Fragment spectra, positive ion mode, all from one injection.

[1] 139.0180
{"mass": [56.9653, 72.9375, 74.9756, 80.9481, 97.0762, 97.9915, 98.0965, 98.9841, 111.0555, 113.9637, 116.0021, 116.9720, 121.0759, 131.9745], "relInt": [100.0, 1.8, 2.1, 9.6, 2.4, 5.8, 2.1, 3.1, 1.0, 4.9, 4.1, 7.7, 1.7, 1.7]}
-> Likely inorganic or metal-containing ion. tR 268 s.

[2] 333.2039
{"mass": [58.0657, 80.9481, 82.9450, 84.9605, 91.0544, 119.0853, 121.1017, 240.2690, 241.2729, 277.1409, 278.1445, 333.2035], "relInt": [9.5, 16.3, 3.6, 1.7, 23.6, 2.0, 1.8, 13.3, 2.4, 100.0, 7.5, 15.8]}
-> C18H30NaO4+; most likely C18H30O4 as [M+Na]+. No structure assigned. tR 279 s.

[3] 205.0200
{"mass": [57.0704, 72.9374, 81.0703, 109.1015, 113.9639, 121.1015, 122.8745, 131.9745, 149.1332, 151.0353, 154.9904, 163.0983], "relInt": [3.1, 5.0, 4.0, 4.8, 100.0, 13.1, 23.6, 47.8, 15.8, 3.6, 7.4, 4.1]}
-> Reads as iron adduct ion (FeC4H13N4S+). tR 271 s.

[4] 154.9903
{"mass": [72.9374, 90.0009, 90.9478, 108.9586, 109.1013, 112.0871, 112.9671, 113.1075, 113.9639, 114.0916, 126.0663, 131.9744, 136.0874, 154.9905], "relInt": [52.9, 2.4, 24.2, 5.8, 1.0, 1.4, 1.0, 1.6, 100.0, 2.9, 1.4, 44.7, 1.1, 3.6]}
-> Likely inorganic or metal-containing ion. tR 276 s.

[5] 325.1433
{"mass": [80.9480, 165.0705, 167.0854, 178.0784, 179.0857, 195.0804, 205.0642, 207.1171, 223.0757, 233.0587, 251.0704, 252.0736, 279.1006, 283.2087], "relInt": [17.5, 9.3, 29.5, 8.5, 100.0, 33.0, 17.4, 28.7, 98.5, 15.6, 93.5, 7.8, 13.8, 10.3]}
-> C20H21O4+; most likely C20H20O4 as [M+H]+. No structure assigned. tR 262 s.
Chance of each structure for C20H20O4 [M+H]+: CCOC(=O)C1(C(=O)OCC)Cc2ccccc2-c2ccccc21 (in silico) (6%) | diethyl (E)-2,3-diphenylbut-2-enedioate, CCOC(=O)C(=C(C(=O)OCC)c1ccccc1)c1ccccc1 (4%) | CCOC(=O)C1c2ccccc2-c2ccccc2C1C(=O)OCC (in silico) (3%) | none of these (87%)

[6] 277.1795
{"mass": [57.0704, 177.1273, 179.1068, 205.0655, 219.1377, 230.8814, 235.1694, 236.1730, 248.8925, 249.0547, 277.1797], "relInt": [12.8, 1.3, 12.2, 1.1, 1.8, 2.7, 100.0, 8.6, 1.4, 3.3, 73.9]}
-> Tentatively (2,6-ditert-butyl-4-formylphenyl) acetate, CC(=O)Oc1c(C(C)(C)C)cc(C=O)cc1C(C)(C)C or a related isomer (C17H24O3, [M+H]+). tR 271 s.
Chance of each structure for C17H24O3 [M+H]+: (2,6-ditert-butyl-4-formylphenyl) acetate, CC(=O)Oc1c(C(C)(C)C)cc(C=O)cc1C(C)(C)C (27%) | (2,4-ditert-butyl-6-formylphenyl) acetate, CC(=O)Oc1c(C=O)cc(C(C)(C)C)cc1C(C)(C)C (5%) | (3,6-ditert-butyl-2-formylphenyl) acetate, CC(=O)Oc1c(C(C)(C)C)ccc(C(C)(C)C)c1C=O (3%) | CC(=O)OC=C1C=C(C(C)(C)C)C(=O)C(C(C)(C)C)=C1 (3%) | none of these (62%)

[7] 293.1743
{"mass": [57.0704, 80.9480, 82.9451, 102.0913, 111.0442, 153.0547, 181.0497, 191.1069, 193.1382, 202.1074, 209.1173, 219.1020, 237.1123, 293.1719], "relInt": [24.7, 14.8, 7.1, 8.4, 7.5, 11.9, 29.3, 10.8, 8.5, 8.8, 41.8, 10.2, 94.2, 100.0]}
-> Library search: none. Ranked ion formulas (unconfirmed): C17H25O4+ 0.60. If right, neutral C17H24O4, [M+H]+. Losses from the precursor: C4H8 to 237.1123. tR 272 s.

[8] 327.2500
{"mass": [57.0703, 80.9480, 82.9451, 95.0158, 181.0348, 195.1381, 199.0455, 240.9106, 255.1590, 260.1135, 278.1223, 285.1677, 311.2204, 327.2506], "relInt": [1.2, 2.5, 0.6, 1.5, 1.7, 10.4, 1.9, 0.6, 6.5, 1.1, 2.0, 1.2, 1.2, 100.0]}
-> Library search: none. Formula: undetermined. tR 280 s.

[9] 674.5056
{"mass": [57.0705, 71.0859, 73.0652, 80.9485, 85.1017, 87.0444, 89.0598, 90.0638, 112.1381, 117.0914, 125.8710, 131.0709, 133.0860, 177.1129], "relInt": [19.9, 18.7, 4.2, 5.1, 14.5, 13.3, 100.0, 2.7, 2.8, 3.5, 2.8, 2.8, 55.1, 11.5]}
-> Tentatively CCCCCCCCCCCOCCOCCOCCOCCOCCOCCOCCOCCOCCOCCOCCO or a related isomer (C33H68O12, [M+NH4]+). Likely class: Organooxygen compounds. tR 276 s.
Chance of each structure for C33H68O12 [M+NH4]+: CCCCCCCCCCCOCCOCCOCCOCCOCCOCCOCCOCCOCCOCCOCCO (66%) | none of these (34%)

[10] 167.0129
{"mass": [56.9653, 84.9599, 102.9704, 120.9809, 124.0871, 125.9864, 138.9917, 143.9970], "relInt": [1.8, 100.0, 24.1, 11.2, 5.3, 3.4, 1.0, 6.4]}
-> Reads as calcium adduct ion (CaC5H7N2O2+). tR 277 s.

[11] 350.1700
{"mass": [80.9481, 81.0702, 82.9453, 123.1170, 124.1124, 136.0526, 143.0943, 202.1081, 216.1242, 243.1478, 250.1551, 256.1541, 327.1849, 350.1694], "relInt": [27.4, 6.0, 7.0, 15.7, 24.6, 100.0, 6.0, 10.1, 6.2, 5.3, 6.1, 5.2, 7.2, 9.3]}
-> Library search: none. Formula: undetermined. tR 265 s.

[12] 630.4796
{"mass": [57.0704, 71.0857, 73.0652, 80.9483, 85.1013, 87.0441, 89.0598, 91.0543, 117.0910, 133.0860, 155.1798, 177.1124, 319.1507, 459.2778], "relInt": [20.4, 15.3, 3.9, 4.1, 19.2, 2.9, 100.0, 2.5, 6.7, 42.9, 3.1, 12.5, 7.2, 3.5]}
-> Tentatively CCCCCCCCCCCOCCOCCOCCOCCOCCOCCOCCOCCOCCOCCO or a related isomer (C31H64O11, [M+NH4]+). Likely class: Organooxygen compounds. tR 277 s.
Chance of each structure for C31H64O11 [M+NH4]+: CCCCCCCCCCCOCCOCCOCCOCCOCCOCCOCCOCCOCCOCCO (60%) | none of these (40%)

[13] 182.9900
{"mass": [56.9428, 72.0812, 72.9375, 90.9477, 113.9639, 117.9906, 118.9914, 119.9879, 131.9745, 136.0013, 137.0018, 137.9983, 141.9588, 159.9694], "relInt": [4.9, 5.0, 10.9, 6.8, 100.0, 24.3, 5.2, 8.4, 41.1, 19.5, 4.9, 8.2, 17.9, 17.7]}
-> Likely inorganic or metal-containing ion. tR 273 s.

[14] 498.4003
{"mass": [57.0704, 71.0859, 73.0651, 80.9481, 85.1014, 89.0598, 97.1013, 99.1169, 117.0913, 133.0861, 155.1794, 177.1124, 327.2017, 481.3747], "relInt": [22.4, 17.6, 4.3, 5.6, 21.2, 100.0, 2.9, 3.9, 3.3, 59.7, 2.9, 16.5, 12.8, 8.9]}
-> Tentatively CCCCCCCCCCCOCCOCCOCCOCCOCCOCCOCCO or a related isomer (C25H52O8, [M+NH4]+). Likely class: Organooxygen compounds. tR 278 s.
Chance of each structure for C25H52O8 [M+NH4]+: CCCCCCCCCCCOCCOCCOCCOCCOCCOCCOCCO (54%) | none of these (46%)

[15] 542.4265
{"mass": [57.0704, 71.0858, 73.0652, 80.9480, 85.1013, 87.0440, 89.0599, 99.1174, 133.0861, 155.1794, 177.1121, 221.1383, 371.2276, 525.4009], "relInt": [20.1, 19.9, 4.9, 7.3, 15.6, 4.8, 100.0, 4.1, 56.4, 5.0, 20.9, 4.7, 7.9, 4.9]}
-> Tentatively CCCCCCCCCCCOCCOCCOCCOCCOCCOCCOCCOCCO or a related isomer (C27H56O9, [M+NH4]+). tR 279 s.
Chance of each structure for C27H56O9 [M+NH4]+: CCCCCCCCCCCOCCOCCOCCOCCOCCOCCOCCOCCO (60%) | none of these (40%)

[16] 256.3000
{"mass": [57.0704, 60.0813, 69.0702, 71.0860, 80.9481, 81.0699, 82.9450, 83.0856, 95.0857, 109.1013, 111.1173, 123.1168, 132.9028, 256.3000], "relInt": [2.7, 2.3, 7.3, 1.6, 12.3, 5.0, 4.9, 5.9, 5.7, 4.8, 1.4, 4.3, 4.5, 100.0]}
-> Tentative composition C17H38N+. tR 269 s.

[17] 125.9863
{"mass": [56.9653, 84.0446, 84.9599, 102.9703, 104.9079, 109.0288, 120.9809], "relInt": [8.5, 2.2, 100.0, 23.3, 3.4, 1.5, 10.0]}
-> Reads as calcium adduct ion (CaC3H4NO2+). tR 268 s.

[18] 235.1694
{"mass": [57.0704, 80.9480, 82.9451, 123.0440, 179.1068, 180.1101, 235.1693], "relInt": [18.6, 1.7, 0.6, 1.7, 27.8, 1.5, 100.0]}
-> Likely 3,5-Ditert-butyl-4-hydroxybenzaldehyde, CC(C)(C)c1cc(C=O)cc(C(C)(C)C)c1O (C15H22O2, [M+H]+). tR 262 s.
Chance of each structure for C15H22O2 [M+H]+: 3,5-Ditert-butyl-4-hydroxybenzaldehyde, CC(C)(C)c1cc(C=O)cc(C(C)(C)C)c1O (88%) | 3,5-Di-tert-butylsalicylaldehyde, CC(C)(C)c1cc(C=O)c(O)c(C(C)(C)C)c1 (6%) | none of these (6%)

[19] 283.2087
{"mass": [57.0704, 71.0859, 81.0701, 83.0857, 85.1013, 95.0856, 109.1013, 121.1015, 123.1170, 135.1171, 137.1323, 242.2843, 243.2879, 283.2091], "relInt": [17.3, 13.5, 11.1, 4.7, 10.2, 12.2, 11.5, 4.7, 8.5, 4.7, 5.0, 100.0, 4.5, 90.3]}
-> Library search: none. Formula: undetermined. tR 272 s.

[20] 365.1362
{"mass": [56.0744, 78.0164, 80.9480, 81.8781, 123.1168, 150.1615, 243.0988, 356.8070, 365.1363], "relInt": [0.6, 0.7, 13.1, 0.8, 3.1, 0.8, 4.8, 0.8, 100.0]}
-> Tentative composition C20H22NaO5+. tR 272 s.

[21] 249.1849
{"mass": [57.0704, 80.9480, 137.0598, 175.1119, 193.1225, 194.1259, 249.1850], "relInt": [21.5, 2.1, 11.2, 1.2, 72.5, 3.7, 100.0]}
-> Likely 3',5'-Bis(tert-butyl)-4'-hydroxyacetophenone, CC(=O)c1cc(C(C)(C)C)c(O)c(C(C)(C)C)c1 (C16H24O2, [M+H]+). tR 263 s.
Chance of each structure for C16H24O2 [M+H]+: 3',5'-Bis(tert-butyl)-4'-hydroxyacetophenone, CC(=O)c1cc(C(C)(C)C)c(O)c(C(C)(C)C)c1 (76%) | 1-(3,5-ditert-butyl-2-hydroxyphenyl)ethanone, CC(=O)c1cc(C(C)(C)C)cc(C(C)(C)C)c1O (3%) | 7-tert-butyl-2,2,8-trimethyl-3,4-dihydrochromen-6-ol, Cc1c2c(cc(O)c1C(C)(C)C)CCC(C)(C)O2 (3%) | none of these (18%)

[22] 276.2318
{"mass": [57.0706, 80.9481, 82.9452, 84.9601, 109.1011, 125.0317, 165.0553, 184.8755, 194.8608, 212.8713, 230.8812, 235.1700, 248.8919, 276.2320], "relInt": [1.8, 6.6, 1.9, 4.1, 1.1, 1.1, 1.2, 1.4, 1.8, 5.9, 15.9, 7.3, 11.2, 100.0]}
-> Tentative composition C18H30NO+. This scan alone may not settle the call. tR 269 s.

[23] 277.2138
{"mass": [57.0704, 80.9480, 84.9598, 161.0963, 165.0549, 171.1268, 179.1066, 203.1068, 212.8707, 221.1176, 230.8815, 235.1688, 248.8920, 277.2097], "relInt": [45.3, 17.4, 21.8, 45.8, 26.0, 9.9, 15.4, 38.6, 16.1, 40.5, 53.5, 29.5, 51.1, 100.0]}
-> Composition C16H30NaO2+; not identified further. Another ion of the same compound would help confirm this. tR 265 s.

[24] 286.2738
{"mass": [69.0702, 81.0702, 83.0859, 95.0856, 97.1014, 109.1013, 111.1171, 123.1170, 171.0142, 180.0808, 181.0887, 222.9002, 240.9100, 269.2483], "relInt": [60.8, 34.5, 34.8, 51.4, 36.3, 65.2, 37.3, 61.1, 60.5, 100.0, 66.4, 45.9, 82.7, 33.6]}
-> Tentative composition C17H36NO2+. tR 278 s.

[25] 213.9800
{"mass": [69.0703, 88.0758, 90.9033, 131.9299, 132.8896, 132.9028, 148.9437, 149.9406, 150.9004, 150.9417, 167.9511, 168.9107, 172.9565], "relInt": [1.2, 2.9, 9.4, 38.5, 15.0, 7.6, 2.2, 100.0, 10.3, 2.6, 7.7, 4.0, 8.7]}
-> Likely inorganic or metal-containing ion. tR 270 s.

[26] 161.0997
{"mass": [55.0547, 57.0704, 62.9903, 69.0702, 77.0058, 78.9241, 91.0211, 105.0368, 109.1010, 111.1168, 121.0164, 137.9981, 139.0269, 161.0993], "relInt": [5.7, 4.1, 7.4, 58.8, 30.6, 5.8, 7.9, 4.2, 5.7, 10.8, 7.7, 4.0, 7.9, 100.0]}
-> C8H17OS+; most likely C8H16OS as [M+H]+. No structure assigned. tR 264 s.
Chance of each structure for C8H16OS [M+H]+: 1-sulfinyloctane, CCCCCCCC=S=O (22%) | 3-butyl-1-oxido-2,3,4,5-tetrahydrothiophen-1-ium, CCCCC1CC[S+]([O-])C1 (4%) | 2,4,6-trimethylthiane 1-oxide, CC1CC(C)S(=O)C(C)C1 (4%) | none of these (70%)

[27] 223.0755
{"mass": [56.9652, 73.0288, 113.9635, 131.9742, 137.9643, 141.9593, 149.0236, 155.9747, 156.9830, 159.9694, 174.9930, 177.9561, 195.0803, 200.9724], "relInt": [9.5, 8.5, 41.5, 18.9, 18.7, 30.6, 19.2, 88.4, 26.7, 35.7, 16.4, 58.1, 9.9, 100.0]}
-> Tentative composition C15H11O2+. Possibly formed in the source. Some main peaks are unassigned, so the spectrum may be mixed. tR 262 s.

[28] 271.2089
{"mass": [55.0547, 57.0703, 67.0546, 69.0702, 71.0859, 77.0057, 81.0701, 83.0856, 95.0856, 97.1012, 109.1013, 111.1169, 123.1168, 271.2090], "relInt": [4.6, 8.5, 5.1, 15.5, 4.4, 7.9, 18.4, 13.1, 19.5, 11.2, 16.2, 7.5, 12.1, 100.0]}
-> C16H31OS+; most likely C16H30OS as [M+H]+. No structure assigned. This scan alone may not settle the call. tR 271 s.

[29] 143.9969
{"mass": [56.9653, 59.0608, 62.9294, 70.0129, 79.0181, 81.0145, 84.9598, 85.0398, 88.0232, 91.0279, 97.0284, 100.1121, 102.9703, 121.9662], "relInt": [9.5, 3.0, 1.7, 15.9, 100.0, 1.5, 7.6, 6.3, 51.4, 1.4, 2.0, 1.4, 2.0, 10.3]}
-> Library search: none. Formula: undetermined. tR 262 s.

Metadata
Source given for the study: environmental samples
MS platform: Q Exactive
Preparation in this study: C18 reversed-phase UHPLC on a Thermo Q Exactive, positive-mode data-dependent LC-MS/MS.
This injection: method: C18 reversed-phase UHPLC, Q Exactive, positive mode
Data set: EMP 500 Metabolomics
